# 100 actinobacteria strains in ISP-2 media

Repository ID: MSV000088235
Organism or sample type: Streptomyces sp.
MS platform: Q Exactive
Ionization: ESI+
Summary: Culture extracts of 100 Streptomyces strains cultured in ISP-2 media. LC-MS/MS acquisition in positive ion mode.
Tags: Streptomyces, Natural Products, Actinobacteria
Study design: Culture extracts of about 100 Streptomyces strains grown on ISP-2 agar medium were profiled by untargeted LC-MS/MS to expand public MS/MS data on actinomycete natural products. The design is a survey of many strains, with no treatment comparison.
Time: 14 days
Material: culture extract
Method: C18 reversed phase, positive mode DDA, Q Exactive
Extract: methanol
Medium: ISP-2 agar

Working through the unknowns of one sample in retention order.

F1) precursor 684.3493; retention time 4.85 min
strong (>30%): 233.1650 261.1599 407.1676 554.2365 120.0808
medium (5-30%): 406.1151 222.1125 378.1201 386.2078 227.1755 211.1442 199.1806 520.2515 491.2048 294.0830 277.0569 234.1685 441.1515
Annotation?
Assigned ions: 407.1676 C17H23N6O6+, 406.1151 C20H16N5O5+, 261.1599 C15H21N2O2+, 233.1650 C14H21N2O+. Best ion formula, uncertain: C37H46N7O6+.
Possible structures for C37H45N7O6 [M+H]+ (probability): CC(C)CC(NC(=O)C(Cc1ccccc1)NC(=O)C(Cc1c[nH]c2ccccc12)NC(=O)CNC(=O)C(N)Cc1ccc(O)cc1)C(N)=O: 0.29; not listed: 0.71

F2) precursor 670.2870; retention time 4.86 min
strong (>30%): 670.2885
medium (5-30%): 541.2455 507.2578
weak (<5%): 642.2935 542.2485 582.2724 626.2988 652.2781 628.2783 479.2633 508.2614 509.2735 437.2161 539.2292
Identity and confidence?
Losses from the precursor: CO to 642.2935, CO2 to 626.2988, C5H7NO3 to 541.2455. Fragments: 652.2781 C31H43N5NaO7S+, 642.2935 C30H45N5NaO7S+, 626.2988 C30H45N5NaO6S+. Best ion formula, uncertain: C31H45N5NaO8S+.

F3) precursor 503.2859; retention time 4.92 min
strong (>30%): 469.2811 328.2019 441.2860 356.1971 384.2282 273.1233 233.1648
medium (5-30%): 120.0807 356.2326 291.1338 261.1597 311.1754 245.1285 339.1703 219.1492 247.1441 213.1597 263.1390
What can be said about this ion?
Fragment formulas: 441.2860 C25H37N4O3+, 356.1971 C20H26N3O3+, 328.2019 C19H26N3O2+. Best ion formula, uncertain: C26H39N4O6+.

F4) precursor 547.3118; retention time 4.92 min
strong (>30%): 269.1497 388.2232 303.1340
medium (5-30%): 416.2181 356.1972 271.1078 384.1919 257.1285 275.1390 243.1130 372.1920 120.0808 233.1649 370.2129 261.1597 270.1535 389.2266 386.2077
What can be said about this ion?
Fragment formulas: 388.2232 C21H30N3O4+, 269.1497 C13H21N2O4+. Best ion formula, uncertain: C28H43N4O7+.

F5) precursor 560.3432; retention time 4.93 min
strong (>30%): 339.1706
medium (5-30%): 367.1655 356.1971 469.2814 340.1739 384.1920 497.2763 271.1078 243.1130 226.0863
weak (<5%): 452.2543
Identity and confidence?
Losses from the precursor: C3H9NO2 to 469.2814. Best ion formula, uncertain: C29H46N5O6+. Another ion of the same compound would help confirm this.

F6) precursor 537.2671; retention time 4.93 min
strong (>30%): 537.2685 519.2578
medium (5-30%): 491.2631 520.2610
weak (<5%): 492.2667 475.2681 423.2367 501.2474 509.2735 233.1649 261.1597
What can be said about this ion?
Losses from the precursor: H2O to 519.2578, CH2O2 to 491.2631. Best ion formula, uncertain: C27H38N4NaO6+. Another ion of the same compound would help confirm this.

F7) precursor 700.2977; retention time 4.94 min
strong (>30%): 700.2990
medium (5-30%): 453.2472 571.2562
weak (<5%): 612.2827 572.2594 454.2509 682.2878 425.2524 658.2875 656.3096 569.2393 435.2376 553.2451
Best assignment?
Losses from the precursor: H2O to 682.2878, C5H7NO3 to 571.2562. C32H47N5NaO9S+; most likely C32H47N5O9S as [M+Na]+. No structure assigned. Another ion of the same compound would help confirm this.

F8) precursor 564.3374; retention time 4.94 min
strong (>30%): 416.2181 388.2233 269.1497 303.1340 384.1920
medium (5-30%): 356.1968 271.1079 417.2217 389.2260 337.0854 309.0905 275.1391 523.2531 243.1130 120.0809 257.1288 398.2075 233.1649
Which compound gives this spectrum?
Main product ions: 416.2181 C22H30N3O5+, 388.2233 C21H30N3O4+, 303.1340 C16H19N2O4+, 269.1497 C13H21N2O4+. Best ion formula, uncertain: C28H46N5O7+.

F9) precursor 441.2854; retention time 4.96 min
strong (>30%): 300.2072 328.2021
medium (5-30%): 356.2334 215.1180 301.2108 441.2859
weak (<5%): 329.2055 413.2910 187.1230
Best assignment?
Fragments: 356.2334 C21H30N3O2+, 328.2021 C19H26N3O2+, 300.2072 C18H26N3O+, 215.1180 C13H15N2O+. C25H37N4O3+; most likely C25H36N4O3 as [M+H]+. No structure assigned.

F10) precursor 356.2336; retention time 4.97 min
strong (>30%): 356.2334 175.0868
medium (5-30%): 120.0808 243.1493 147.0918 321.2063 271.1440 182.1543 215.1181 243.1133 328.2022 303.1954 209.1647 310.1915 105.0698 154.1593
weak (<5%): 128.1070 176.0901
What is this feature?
Losses from the precursor: C2H4 to 328.2022. Small ions: 154.1593 C10H20N+, 147.0918 C9H11N2+, 105.0698 C8H9+. Formula candidates: C21H30N3O2+ (score 0.47, explains 90%).

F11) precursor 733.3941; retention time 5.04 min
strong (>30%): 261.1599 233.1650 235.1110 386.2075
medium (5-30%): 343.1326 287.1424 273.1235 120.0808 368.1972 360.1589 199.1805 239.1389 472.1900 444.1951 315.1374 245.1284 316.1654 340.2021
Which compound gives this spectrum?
Fragments: 261.1599 C15H21N2O2+, 233.1650 C14H21N2O+, 199.1805 C11H23N2O+. C36H57N6O8S+; most likely C36H56N6O8S as [M+H]+. No structure assigned.

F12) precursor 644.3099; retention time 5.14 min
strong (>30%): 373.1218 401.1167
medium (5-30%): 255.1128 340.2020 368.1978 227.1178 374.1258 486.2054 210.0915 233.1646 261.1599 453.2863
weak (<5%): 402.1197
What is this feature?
Best ion formula, uncertain: C32H46N5O7S+. Another ion of the same compound would help confirm this.

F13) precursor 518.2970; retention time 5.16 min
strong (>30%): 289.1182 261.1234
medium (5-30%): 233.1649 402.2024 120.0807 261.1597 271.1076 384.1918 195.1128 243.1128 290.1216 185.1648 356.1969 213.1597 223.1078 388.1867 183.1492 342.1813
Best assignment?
Best ion formula, uncertain: C26H40N5O6+.

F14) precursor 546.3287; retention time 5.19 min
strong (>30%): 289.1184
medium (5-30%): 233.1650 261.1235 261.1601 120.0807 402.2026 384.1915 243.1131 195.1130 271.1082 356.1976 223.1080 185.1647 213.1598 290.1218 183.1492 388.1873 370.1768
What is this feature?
Fragment formulas: 289.1184 C15H17N2O4+, 261.1601 C15H21N2O2+, 261.1235 C14H17N2O3+, 233.1650 C14H21N2O+. Best ion formula, uncertain: C28H44N5O6+.

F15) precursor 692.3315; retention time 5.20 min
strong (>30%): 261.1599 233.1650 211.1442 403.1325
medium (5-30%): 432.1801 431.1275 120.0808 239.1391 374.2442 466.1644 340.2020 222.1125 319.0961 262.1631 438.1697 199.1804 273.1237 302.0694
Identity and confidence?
Fragments: 432.1801 C18H30N3O7S+, 431.1275 C21H23N2O6S+, 403.1325 C20H23N2O5S+, 261.1599 C15H21N2O2+, 233.1650 C14H21N2O+, 211.1442 C11H19N2O2+. C33H50N5O9S+; most likely C33H49N5O9S as [M+H]+. No structure assigned.
